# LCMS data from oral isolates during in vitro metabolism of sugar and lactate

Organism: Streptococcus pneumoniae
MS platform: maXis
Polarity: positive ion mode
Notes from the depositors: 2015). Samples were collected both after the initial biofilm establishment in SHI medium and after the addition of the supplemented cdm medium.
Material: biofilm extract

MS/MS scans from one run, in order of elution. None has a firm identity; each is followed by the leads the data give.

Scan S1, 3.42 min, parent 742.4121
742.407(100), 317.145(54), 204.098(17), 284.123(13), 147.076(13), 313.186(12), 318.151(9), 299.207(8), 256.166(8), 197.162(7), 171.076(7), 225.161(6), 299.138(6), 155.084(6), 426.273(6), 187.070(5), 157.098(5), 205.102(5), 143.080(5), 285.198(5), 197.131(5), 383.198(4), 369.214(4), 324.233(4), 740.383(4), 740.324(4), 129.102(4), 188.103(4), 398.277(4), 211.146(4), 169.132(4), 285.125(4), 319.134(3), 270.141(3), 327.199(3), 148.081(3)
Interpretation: Ion formula probably C32H56N9O11+. Confidence 0.78.
Assigned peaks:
m/z 742.407 precursor
m/z 299.207 C14H27N4O3+
m/z 197.131 C15H17+
m/z 188.103 C7H14N3O3+
m/z 171.076 C7H11N2O3+
m/z 157.098 C7H13N2O2+
m/z 155.084 C12H11+
m/z 147.076 C5H11N2O3+
m/z 129.102 C6H13N2O+

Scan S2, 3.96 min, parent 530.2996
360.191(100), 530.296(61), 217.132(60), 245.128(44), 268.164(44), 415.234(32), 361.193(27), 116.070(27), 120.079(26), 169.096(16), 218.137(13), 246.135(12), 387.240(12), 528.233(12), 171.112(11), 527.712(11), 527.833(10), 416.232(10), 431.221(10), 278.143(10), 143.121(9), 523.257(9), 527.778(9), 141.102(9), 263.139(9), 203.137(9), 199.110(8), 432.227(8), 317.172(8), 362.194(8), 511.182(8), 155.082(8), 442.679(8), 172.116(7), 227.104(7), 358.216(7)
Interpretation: Ion formula probably C27H40N5O6+. Confidence 0.65.
Assigned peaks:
m/z 530.296 precursor
m/z 415.234 C22H31N4O4+ (C5H9NO2 lost)
m/z 278.143 C9H20N5O5+
m/z 268.164 C13H22N3O3+
m/z 245.128 C14H17N2O2+
m/z 217.132 C13H17N2O+
m/z 171.112 C8H15N2O2+
m/z 169.096 C8H13N2O2+
m/z 155.082 C7H11N2O2+
m/z 141.102 C7H13N2O+
m/z 120.079 C8H10N+
m/z 116.070 C5H10NO2+
Ranked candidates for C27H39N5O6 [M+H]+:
CC(NC(=O)C(N)C(C)C)C(=O)N1CCCC1C(=O)NC(Cc1ccccc1)C(=O)N1CCCC1C(=O)O 6%
CNCCCCC(NC=O)C(=O)N1CCCC1C(=O)NC(Cc1ccccc1)C(=O)N1CCCC1C(=O)O (in silico) 5%
CC(C)CC(N)C(=O)NCC(=O)N1CCCC1C(=O)NC(Cc1ccccc1)C(=O)N1CCCC1C(=O)O (in silico) 3%
something else 86%

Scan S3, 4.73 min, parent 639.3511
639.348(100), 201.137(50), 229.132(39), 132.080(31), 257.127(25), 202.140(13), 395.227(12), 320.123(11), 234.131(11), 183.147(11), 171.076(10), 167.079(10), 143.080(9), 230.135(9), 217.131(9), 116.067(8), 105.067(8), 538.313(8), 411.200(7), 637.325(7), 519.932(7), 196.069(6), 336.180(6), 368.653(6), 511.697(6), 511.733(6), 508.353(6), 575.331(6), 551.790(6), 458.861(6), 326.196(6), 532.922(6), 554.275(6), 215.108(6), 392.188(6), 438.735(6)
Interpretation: Precursor loses CH2O2 + H2O to 575.331.

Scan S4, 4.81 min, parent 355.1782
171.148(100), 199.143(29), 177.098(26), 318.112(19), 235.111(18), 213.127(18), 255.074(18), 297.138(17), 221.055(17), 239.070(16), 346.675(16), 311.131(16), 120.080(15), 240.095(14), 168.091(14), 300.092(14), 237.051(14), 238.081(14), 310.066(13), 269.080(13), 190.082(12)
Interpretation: Formula candidates: C19H23N4O3+, score 0.16.

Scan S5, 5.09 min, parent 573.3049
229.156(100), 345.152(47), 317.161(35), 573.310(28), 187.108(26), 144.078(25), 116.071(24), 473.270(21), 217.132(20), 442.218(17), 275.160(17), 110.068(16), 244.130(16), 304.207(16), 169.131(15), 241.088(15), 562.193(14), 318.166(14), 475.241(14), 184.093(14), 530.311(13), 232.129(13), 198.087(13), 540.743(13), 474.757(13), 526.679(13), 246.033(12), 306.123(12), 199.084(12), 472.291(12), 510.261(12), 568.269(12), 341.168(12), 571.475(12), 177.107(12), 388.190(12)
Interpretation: Small ions: 116.071 C5H10NO2+.

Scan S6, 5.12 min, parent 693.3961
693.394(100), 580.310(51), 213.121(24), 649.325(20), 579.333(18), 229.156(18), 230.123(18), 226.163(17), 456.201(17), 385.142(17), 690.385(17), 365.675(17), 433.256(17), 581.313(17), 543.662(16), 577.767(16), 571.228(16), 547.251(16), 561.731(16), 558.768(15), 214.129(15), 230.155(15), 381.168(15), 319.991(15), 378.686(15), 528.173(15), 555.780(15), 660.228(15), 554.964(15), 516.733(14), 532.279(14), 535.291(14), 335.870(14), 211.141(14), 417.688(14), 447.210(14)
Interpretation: Likely formula C35H54N6O7 ([M+Na]+, ion C35H54N6NaO7+). Class: Polypeptides. This ion alone may not settle the call. Confidence 0.84.
Assigned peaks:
m/z 693.394 precursor
m/z 649.325 C32H46N6NaO7+ (C3H8 lost)
m/z 547.251 C28H36N4NaO6+ (C7H18N2O lost)
m/z 230.155 C15H20NO+

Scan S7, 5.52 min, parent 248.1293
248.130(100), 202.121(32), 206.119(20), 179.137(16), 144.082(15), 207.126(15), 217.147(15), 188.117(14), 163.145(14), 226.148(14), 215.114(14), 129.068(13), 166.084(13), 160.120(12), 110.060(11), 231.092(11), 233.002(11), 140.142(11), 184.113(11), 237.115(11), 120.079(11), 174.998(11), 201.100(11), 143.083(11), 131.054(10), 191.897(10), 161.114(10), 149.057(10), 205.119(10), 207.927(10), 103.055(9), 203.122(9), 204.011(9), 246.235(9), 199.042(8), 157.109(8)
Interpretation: Ion formula probably C14H18NO3+.

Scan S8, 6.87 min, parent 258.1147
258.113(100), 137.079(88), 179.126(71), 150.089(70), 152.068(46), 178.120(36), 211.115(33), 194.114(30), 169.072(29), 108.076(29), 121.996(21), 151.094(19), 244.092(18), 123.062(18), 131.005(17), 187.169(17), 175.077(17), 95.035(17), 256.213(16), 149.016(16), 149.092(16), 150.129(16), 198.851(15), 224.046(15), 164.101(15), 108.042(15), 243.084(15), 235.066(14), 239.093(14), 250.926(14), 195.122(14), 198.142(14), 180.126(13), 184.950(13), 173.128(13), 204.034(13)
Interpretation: Small ions: 150.129 C10H16N+.

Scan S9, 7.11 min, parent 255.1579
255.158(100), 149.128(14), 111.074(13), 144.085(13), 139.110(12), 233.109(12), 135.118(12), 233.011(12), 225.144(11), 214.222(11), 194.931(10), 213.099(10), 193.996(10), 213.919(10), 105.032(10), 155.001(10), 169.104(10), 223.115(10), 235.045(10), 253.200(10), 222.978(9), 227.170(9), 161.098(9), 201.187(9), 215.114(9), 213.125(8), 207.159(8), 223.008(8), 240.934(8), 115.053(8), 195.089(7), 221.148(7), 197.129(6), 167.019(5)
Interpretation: Ion formula probably C14H23O4+. This spectrum alone may not be enough to confirm it.

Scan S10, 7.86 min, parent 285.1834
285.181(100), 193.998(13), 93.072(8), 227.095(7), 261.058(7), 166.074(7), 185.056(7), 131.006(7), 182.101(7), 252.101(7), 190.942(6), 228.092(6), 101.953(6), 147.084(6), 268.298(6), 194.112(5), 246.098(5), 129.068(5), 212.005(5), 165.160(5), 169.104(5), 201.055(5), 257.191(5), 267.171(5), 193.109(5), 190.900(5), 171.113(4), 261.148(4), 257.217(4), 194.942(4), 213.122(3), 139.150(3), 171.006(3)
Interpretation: Precursor loses H2O to 267.171. Small ions: 139.150 C10H19+.

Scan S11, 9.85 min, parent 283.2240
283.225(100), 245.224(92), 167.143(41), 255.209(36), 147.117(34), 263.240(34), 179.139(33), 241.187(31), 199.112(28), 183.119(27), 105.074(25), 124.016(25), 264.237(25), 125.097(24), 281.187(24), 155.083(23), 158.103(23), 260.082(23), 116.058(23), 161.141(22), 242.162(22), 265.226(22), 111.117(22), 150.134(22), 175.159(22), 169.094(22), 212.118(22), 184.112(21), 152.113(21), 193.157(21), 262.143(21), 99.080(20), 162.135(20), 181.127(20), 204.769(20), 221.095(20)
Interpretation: Small ions: 161.141 C6H17N4O+, 111.117 C8H15+.

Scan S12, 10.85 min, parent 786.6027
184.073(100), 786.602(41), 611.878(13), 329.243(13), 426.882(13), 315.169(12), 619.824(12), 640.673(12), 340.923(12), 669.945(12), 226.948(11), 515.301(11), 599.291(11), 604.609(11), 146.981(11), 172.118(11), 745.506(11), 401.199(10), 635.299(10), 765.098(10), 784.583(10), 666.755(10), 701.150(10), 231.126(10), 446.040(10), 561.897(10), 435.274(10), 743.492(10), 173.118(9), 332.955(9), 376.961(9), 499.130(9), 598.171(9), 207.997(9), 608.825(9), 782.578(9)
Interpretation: Ion formula probably C44H85NO8P+.

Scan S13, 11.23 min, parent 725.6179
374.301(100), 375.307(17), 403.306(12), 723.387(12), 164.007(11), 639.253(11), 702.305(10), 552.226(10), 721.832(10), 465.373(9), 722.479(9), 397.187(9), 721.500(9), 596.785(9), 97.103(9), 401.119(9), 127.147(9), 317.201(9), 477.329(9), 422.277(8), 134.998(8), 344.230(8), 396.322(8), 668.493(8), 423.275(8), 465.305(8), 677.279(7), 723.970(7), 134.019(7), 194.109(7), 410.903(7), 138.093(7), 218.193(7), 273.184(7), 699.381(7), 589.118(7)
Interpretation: Small ions: 138.093 C8H12NO+, 127.147 C9H19+, 97.103 C7H13+.

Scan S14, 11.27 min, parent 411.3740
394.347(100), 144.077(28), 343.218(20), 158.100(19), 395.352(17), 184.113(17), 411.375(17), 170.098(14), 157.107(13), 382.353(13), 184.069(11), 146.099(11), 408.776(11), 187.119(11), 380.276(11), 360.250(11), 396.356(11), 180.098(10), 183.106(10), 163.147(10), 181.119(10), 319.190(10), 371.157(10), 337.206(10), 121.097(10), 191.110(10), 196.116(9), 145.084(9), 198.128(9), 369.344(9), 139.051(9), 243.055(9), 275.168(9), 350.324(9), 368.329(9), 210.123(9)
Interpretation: Precursor loses NH3 to 394.347. Formula candidates: C28H47N2+, score 0.55. Top candidate: [M+H]+ of C28H46N2. Under C28H47N2+: peaks explained: 394.347 C28H44N+, 368.329 C26H42N+, 198.128 C14H16N+, 184.113 C13H14N+, 163.147 C12H19+.

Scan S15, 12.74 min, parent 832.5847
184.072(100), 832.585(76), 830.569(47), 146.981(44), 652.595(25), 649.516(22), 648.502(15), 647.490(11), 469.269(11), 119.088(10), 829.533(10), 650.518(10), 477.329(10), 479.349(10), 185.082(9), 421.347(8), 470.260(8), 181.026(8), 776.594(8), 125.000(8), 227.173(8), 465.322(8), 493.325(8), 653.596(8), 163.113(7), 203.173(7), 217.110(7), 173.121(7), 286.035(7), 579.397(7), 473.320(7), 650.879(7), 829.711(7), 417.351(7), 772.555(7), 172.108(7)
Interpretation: Likely the lipid PC 40:7 (C48H82NO8P, [M+H]+). Confidence 0.81.
Assigned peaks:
m/z 832.585 precursor
m/z 772.555 C46H79NO6P+ (C2H4O2 lost)
m/z 477.329 C25H50O6P+
m/z 470.260 C24H41NO6P+
m/z 469.269 C25H42O6P+
m/z 185.082 C9H13O4+
m/z 184.072 C5H15NO4P+
m/z 181.026 C5H10O5P+
m/z 163.113 C11H15O+
m/z 125.000 C2H6O4P+

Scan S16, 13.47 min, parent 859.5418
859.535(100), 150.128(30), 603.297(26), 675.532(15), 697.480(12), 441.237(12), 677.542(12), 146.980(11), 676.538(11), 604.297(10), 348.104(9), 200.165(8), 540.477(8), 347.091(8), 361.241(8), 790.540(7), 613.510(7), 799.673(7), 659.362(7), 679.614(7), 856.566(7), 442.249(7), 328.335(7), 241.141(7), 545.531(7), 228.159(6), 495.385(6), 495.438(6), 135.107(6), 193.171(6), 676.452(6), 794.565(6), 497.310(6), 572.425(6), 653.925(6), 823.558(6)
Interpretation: Precursor loses HCl to 823.558, C6H10O5 to 697.480. Small ions: 150.128 C10H16N+.
